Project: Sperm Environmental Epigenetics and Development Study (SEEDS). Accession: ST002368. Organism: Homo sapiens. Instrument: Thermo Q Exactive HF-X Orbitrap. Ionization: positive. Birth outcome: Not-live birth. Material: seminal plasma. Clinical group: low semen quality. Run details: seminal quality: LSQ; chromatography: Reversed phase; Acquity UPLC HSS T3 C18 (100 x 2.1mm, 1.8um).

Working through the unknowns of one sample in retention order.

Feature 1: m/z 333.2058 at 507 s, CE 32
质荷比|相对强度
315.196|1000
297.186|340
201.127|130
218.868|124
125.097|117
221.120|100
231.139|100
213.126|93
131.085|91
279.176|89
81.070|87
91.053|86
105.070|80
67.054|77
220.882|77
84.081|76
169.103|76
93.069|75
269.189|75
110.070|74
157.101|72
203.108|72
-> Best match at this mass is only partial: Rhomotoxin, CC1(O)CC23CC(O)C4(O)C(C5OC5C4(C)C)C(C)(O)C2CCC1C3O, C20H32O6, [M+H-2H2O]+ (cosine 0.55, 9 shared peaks). Candidate ion formulas, none certain: C20H29O4+ (58% of fragment height). If C20H29O4+: peaks explained: 315.196 C20H27O3+, 297.186 C20H25O2+, 231.139 C15H19O2+, 201.127 C14H17O+, 157.101 C12H13+, 131.085 C10H11+, 125.097 C8H13O+, 105.070 C8H9+, 93.069 C7H9+, 81.070 C6H9+, 67.054 C5H7+. Losses from the precursor: H2O to 315.196.

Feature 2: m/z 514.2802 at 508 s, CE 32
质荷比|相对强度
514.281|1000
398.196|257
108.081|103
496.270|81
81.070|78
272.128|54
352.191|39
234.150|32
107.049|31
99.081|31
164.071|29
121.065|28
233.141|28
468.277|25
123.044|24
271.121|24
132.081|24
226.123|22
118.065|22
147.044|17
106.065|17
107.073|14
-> Tentative composition C29H40NO7+. Estimated probability 0.81.
Annotated peaks: 514.281 = C29H40NO7+ precursor; 496.270 = C29H38NO6+ (H2O lost); 398.196 = C23H28NO5+; 352.191 = C22H26NO3+; 272.128 = C16H18NO3+; 234.150 = C14H20NO2+; 233.141 = C14H19NO2+•; 226.123 = C15H16NO+; 164.071 = C9H10NO2+; 147.044 = C9H7O2+; 132.081 = C9H10N+; 123.044 = C7H7O2+; 121.065 = C8H9O+; 118.065 = C8H8N+; 108.081 = C7H10N+; 107.049 = C7H7O+; 106.065 = C7H8N+; 99.081 = C6H11O+; 81.070 = C6H9+

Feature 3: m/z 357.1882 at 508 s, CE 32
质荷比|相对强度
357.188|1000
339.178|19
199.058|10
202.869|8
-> Tentative composition C16H30NaO7+. Estimated probability 0.75.
Annotated peaks: 357.188 = C16H30NaO7+ precursor; 339.178 = C16H28NaO6+ (H2O lost); 199.058 = C7H12NaO5+

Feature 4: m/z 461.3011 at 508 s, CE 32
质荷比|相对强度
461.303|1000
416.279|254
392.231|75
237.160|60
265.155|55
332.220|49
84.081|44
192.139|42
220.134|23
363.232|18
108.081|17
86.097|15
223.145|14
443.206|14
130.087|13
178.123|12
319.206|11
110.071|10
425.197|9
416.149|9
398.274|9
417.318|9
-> Tentative composition C26H41N2O5+. A better scan would help confirm this. Estimated probability 0.81.
Annotated peaks: 461.303 = C26H41N2O5+ precursor; 416.279 = C25H38NO4+ (CH3NO lost); 392.231 = C21H32N2O5+•; 363.232 = C25H31O2+ (CH10N2O3 lost); 319.206 = C23H27O+; 265.155 = C14H21N2O3+; 237.160 = C13H21N2O2+; 220.134 = C13H18NO2+; 192.139 = C12H18NO+; 178.123 = C11H16NO+; 130.087 = C6H12NO2+; 108.081 = C7H10N+; 86.097 = C5H12N+; 84.081 = C5H10N+

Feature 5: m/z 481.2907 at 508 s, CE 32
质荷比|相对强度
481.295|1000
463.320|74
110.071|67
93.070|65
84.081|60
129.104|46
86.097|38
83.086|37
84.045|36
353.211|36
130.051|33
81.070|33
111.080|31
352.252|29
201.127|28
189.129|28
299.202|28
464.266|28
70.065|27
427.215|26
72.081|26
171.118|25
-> Low-mass fragments fit 111.080 C7H11O+, 110.071 C5H8N3+, 93.070 C7H9+, 86.097 C5H12N+, 84.081 C5H10N+, 84.045 C4H6NO+, 83.086 C6H11+, 81.070 C6H9+, 72.081 C4H10N+, 70.065 C4H8N+. Commonly read as 110.071 (histidine immonium), 86.097 (leucine or isoleucine immonium), 84.081 (lysine or pipecolate immonium), though other structures fit.

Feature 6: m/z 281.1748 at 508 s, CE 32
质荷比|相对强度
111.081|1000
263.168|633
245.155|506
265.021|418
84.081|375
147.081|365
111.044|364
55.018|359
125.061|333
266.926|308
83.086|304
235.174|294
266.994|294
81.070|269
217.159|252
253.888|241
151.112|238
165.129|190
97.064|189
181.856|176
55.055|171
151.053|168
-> Losses from the precursor: CH2O2 + H2O to 217.159. Low-mass fragments fit 151.112 C10H15O+, 111.081 C7H11O+, 111.044 C6H7O2+, 84.081 C5H10N+, 83.086 C6H11+, 81.070 C6H9+, 55.055 C4H7+, 55.018 C3H3O+. Commonly read as 84.081 (lysine or pipecolate immonium), though other structures fit.

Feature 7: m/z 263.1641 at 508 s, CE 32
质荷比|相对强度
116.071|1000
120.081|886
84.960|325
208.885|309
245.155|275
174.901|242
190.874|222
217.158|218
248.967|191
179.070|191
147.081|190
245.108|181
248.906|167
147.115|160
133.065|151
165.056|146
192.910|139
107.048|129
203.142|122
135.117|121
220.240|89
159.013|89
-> Losses from the precursor: H2O to 245.155, CH2O2 to 217.158. Low-mass fragments fit 135.117 C10H15+.

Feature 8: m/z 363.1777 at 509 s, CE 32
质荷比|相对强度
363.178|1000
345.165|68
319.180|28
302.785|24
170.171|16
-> The ion is C18H28NaO6+. A better scan would help confirm this.

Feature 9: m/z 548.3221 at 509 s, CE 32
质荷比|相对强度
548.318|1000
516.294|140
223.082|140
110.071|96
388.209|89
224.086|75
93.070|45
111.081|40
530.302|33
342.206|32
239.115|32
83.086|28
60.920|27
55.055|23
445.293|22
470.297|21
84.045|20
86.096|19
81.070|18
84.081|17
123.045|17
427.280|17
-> Low-mass fragments fit 123.045 C7H7O2+, 111.081 C7H11O+, 110.071 C5H8N3+, 93.070 C7H9+, 86.096 C5H12N+, 84.081 C5H10N+, 84.045 C4H6NO+, 83.086 C6H11+, 81.070 C6H9+, 55.055 C4H7+. Commonly read as 110.071 (histidine immonium), though other structures fit.

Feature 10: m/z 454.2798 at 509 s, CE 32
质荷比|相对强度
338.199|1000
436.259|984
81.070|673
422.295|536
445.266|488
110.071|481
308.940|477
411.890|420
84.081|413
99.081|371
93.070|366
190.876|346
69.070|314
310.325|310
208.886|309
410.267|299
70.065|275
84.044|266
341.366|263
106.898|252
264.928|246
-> Low-mass fragments fit 110.071 C5H8N3+, 93.070 C7H9+, 84.081 C5H10N+, 84.044 C4H6NO+, 81.070 C6H9+, 70.065 C4H8N+, 69.070 C5H9+. Commonly read as 110.071 (histidine immonium), 84.081 (lysine or pipecolate immonium), 84.044 (glutamate or glutamine fragment), though other structures fit. The spectrum may be mixed.

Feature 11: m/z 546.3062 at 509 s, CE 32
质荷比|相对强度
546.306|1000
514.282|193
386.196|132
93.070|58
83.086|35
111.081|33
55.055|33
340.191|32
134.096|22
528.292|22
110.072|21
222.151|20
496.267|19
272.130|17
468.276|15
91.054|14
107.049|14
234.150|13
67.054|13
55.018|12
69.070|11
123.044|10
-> Losses from the precursor: CH4O to 514.282. Low-mass fragments fit 134.096 C9H12N+, 111.081 C7H11O+, 110.072 C5H8N3+, 107.049 C7H7O+, 93.070 C7H9+, 91.054 C7H7+, 83.086 C6H11+, 69.070 C5H9+, 67.054 C5H7+, 55.055 C4H7+, 55.018 C3H3O+.

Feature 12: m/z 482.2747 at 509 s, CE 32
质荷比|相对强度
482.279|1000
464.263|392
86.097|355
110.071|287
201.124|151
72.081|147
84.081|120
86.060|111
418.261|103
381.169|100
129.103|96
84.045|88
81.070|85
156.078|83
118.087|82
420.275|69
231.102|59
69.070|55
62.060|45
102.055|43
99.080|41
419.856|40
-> Low-mass fragments fit 118.087 C5H12NO2+, 110.071 C5H8N3+, 102.055 C4H8NO2+, 99.080 C6H11O+, 86.097 C5H12N+, 86.060 C4H8NO+, 84.081 C5H10N+, 84.045 C4H6NO+, 81.070 C6H9+, 72.081 C4H10N+, 69.070 C5H9+, 62.060 C2H8NO+. Commonly read as 110.071 (histidine immonium), 86.097 (leucine or isoleucine immonium), 84.081 (lysine or pipecolate immonium), though other structures fit. The spectrum may be mixed.

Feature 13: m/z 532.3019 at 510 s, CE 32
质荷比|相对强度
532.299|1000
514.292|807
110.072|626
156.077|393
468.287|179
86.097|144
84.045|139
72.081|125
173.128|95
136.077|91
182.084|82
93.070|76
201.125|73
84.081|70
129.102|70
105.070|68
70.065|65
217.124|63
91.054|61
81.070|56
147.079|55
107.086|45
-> Likely formula C28H41N3O7 ([M+H]+, ion C28H42N3O7+). Estimated probability 0.90. The spectrum may be mixed.
Annotated peaks: 532.299 = C28H42N3O7+ precursor; 514.292 = C28H40N3O6+ (H2O lost); 468.287 = C27H38N3O4+ (CH2O2 + H2O lost); 201.125 = C9H17N2O3+; 182.084 = C12H10N2+•; 173.128 = C8H17N2O2+; 156.077 = C6H10N3O2+; 136.077 = C8H10NO+; 129.102 = C6H13N2O+; 110.072 = C5H8N3+; 107.086 = C8H11+; 105.070 = C8H9+; 93.070 = C7H9+; 91.054 = C7H7+; 86.097 = C5H12N+; 84.081 = C5H10N+; 84.045 = C4H6NO+; 81.070 = C6H9+; 72.081 = C4H10N+; 70.065 = C4H8N+
Structure candidates for C28H41N3O7 [M+H]+, most likely first: CCC=CCC(O)C=CC1OC(C(O)CC=CCC=CCCC(=O)NC(Cc2cnc[nH]2)C(=O)O)CC1O (in silico), p=13%; none of these, p=87%

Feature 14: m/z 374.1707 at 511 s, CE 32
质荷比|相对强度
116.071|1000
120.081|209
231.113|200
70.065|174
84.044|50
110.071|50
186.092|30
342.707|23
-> [M+H]+ of C19H23N3O5; a weak lead is O=C1CCC(C(=O)NC(Cc2ccccc2)C(=O)N2CCCC2C(=O)O)N1 or something close to it. Estimated probability 0.62.
Annotated peaks: 231.113 = C13H15N2O2+; 120.081 = C8H10N+; 116.071 = C5H10NO2+; 110.071 = C5H8N3+; 84.044 = C4H6NO+; 70.065 = C4H8N+
Structure candidates, most likely first: O=C1CCC(C(=O)NC(Cc2ccccc2)C(=O)N2CCCC2C(=O)O)N1 as [M+H]+, p=62%; Glu-Phe-Pro, NC(CCC(=O)O)C(=O)NC(Cc1ccccc1)C(=O)N1CCCC1C(=O)O as [M+H-H2O]+, p=8%; none of these, p=30%

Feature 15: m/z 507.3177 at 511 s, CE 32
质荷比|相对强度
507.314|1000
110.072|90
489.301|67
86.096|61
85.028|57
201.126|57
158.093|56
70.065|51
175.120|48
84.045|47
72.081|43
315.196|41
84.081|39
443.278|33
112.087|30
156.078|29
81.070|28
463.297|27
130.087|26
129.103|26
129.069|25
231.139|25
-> Low-mass fragments fit 130.087 C6H12NO2+, 129.103 C6H13N2O+, 112.087 C5H10N3+, 110.072 C5H8N3+, 86.096 C5H12N+, 85.028 C4H5O2+, 84.081 C5H10N+, 84.045 C4H6NO+, 81.070 C6H9+, 72.081 C4H10N+, 70.065 C4H8N+. Commonly read as 110.072 (histidine immonium), 86.096 (leucine or isoleucine immonium), 84.081 (lysine or pipecolate immonium), though other structures fit.

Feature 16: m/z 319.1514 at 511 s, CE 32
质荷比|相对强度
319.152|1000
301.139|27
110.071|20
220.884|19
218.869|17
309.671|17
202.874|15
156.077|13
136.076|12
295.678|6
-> Tentative composition C16H24NaO5+. A better scan would help confirm this.

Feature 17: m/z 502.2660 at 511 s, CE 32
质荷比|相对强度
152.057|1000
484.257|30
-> Tentative composition C25H36N5O6+. Estimated probability 0.66.
Annotated peaks: 152.057 = C5H6N5O+
Structure candidates for C25H35N5O6 [M+H]+, most likely first: O=C(CCCC=CCC1C(=O)CC(O)C1C=CC(O)CCCCCO)Nc1nc2[nH]cnc2c(=O)[nH]1 (in silico), p=12%; none of these, p=88%

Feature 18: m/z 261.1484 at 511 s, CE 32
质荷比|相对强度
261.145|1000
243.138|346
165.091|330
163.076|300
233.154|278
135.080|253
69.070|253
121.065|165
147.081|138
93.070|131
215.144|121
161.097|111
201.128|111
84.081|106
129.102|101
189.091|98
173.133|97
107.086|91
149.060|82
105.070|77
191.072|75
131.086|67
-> Losses from the precursor: H2O to 243.138, CO to 233.154, CH2O2 to 215.144, C2H4O2 to 201.128. Low-mass fragments fit 173.133 C13H17+, 165.091 C10H13O2+, 135.080 C9H11O+, 131.086 C10H11+, 129.102 C6H13N2O+, 121.065 C8H9O+, 107.086 C8H11+, 105.070 C8H9+, 93.070 C7H9+, 84.081 C5H10N+, 69.070 C5H9+. Commonly read as 84.081 (lysine or pipecolate immonium), though other structures fit.

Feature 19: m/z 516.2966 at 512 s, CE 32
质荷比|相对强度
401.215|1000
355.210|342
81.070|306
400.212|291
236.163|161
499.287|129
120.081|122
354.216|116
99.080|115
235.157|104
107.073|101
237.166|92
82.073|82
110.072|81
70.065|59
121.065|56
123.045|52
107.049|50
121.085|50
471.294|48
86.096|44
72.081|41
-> Tentative composition C29H42NO7+. A better scan would help confirm this.

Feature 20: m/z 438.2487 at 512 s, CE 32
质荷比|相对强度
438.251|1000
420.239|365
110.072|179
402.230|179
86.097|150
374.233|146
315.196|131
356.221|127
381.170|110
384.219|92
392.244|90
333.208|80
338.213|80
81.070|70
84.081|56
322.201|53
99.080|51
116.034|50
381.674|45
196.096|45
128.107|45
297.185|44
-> Tentative composition C23H36NO7+. Estimated probability 0.59.
Annotated peaks: 438.251 = C23H36NO7+ precursor; 420.239 = C23H34NO6+ (H2O lost); 392.244 = C22H34NO5+ (CH2O2 lost); 374.233 = C22H32NO4+ (CH2O2 + H2O lost); 356.221 = C19H32O6+•; 338.213 = C22H28NO2+; 322.201 = C18H28NO4+; 315.196 = C20H27O3+; 297.185 = C20H25O2+; 128.107 = C7H14NO+; 116.034 = C4H6NO3+; 99.080 = C6H11O+; 86.097 = C5H12N+; 84.081 = C5H10N+; 81.070 = C6H9+

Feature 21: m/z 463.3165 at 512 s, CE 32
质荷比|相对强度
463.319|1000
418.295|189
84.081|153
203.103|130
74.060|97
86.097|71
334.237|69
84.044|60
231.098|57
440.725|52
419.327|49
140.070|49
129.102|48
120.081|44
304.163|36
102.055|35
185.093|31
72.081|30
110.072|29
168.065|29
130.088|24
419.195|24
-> Tentative composition C26H43N2O5+. A better scan would help confirm this. Estimated probability 0.73. The spectrum may be mixed.
Annotated peaks: 463.319 = C26H43N2O5+ precursor; 419.327 = C25H43N2O3+ (CO2 lost); 418.295 = C25H40NO4+ (CH3NO lost); 334.237 = C20H32NO3+; 231.098 = C9H15N2O5+; 203.103 = C8H15N2O4+; 185.093 = C8H13N2O3+; 168.065 = C8H10NO3+; 140.070 = C7H10NO2+; 129.102 = C6H13N2O+; 120.081 = C8H10N+; 102.055 = C4H8NO2+; 86.097 = C5H12N+; 84.081 = C5H10N+; 84.044 = C4H6NO+; 74.060 = C3H8NO+; 72.081 = C4H10N+

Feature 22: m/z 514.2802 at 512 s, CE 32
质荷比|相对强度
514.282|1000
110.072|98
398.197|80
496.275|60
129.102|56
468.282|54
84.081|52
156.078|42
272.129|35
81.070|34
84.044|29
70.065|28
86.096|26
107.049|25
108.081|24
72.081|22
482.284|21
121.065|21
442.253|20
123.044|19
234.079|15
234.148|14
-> Tentative composition C29H40NO7+. A better scan would help confirm this. Estimated probability 0.81. The spectrum may be mixed.
Annotated peaks: 514.282 = C29H40NO7+ precursor; 398.197 = C23H28NO5+; 272.129 = C16H18NO3+; 234.148 = C14H20NO2+; 123.044 = C7H7O2+; 121.065 = C8H9O+; 108.081 = C7H10N+; 107.049 = C7H7O+; 86.096 = C5H12N+; 84.081 = C5H10N+; 84.044 = C4H6NO+; 81.070 = C6H9+; 72.081 = C4H10N+; 70.065 = C4H8N+
